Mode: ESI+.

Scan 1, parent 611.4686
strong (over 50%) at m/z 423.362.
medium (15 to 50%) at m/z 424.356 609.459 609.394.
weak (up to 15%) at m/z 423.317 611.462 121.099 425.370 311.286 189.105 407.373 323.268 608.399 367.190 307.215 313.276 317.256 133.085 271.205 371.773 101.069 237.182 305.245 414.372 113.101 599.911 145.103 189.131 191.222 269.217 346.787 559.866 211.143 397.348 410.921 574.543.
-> Ion formula probably C39H63O5+. A better scan would help confirm this. Elutes at 8.6 min.

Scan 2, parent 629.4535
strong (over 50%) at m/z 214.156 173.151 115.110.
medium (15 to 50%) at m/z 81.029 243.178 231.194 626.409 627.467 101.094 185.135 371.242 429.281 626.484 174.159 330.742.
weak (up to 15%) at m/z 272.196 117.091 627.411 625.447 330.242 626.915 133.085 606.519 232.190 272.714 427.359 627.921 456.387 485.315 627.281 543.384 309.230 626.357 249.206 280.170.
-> Fragments with one fitting formula: 174.159 C8H20N3O+, 133.085 C6H13O3+, 117.091 C6H13O2+. No confident formula. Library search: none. Elutes at 8.6 min.

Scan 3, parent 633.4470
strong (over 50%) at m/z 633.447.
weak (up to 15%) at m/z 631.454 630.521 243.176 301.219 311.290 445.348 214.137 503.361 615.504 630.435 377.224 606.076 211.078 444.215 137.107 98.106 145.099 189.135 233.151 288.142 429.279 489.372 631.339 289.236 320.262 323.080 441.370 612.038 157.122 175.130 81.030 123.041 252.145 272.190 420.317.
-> Ion formula probably C39H62NaO5+. Another ion of the same compound would help confirm this. Elutes at 8.6 min.
